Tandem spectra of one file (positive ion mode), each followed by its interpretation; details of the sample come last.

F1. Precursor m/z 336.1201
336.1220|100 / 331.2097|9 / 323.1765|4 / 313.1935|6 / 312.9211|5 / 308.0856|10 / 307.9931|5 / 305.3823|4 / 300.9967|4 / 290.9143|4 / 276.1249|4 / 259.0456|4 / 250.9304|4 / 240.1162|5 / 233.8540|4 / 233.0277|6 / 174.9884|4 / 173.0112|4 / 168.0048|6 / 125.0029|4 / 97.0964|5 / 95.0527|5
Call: Ion formula C18H19NNaO4+; adduct and structure open. Another ion of the same compound would help confirm this. Retention 289 s.

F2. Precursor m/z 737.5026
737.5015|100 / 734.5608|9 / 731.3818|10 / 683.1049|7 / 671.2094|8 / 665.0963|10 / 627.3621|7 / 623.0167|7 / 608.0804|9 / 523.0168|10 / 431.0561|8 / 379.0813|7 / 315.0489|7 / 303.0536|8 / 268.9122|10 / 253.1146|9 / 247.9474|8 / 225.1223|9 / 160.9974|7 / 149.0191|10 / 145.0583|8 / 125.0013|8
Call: Ion formula probably C36H74NaO13+. Another ion of the same compound would help confirm this. Retention 323 s.

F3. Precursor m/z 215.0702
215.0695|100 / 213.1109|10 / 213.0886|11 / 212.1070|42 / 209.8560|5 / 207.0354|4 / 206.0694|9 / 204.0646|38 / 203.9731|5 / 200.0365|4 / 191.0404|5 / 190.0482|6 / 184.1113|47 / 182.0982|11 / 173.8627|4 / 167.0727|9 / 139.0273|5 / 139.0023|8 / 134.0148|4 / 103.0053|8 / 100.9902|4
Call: Ion formula probably C13H11O3+. Another ion of the same compound would help confirm this. Some main peaks are unassigned, so the spectrum may be mixed. Retention 293 s.

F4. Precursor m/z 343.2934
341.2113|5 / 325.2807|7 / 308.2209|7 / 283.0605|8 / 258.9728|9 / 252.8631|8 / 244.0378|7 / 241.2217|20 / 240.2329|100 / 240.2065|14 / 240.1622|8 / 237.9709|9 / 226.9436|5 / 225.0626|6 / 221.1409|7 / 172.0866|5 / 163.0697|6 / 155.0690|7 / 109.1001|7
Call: Ion formula C19H39N2O3+; adduct and structure open. Likely class: Carboxylic acids and derivatives. A better scan would help confirm this. Retention 278 s.
Peak formulas, by exact mass: m/z 109.1001 C8H13+ | m/z 240.2329 C15H30NO+

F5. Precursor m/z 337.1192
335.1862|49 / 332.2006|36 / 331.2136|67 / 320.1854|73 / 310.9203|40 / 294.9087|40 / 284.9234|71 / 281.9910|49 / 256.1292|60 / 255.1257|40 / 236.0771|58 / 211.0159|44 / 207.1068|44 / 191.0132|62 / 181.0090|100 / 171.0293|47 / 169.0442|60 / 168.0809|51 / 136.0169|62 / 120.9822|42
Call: Ion formula probably C17H18N2NaO4+. Another ion of the same compound would help confirm this. Retention 276 s.

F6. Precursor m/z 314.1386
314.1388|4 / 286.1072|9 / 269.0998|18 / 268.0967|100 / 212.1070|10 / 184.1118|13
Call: Likely Coumarin 314, CCOC(=O)c1cc2cc3c4c(c2oc1=O)CCCN4CCC3 (C18H19NO4, [M+H]+). Retention 291 s.
Peak formulas, by exact mass: m/z 184.1118 C13H14N+ | m/z 212.1070 C14H14NO+ | m/z 268.0967 C16H14NO3+ (loss of C2H6O) | m/z 286.1072 C16H16NO4+ (loss of C2H4) | m/z 314.1388 precursor
Chance of each structure for C18H19NO4 [M+H]+: Coumarin 314, CCOC(=O)c1cc2cc3c4c(c2oc1=O)CCCN4CCC3 0.89 | other 0.11

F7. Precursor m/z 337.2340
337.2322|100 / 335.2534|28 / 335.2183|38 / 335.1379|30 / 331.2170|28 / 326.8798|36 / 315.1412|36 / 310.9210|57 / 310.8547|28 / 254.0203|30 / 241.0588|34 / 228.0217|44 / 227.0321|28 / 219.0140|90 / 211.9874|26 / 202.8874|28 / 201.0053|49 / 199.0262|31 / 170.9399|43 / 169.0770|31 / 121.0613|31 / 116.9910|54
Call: Ion formula probably C18H34NaO4+. Another ion of the same compound would help confirm this. Retention 307 s.

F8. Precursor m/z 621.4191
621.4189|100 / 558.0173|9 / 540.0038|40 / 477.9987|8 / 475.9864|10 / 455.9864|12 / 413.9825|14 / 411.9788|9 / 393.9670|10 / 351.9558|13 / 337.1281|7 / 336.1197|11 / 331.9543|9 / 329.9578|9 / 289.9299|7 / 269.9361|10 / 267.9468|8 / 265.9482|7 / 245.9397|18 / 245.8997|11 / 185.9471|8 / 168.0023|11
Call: Ion formula C30H62NaO11+; adduct and structure open. Another ion of the same compound would help confirm this. Retention 294 s.

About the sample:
Mass spectrometer: impact
Sample metadata: method: C18 reverse phase, ESI positive, Maxis Impact HD; run type: standard
Dataset: Malawi Legume Study
Keywords: Stool, metabolomics
Accession: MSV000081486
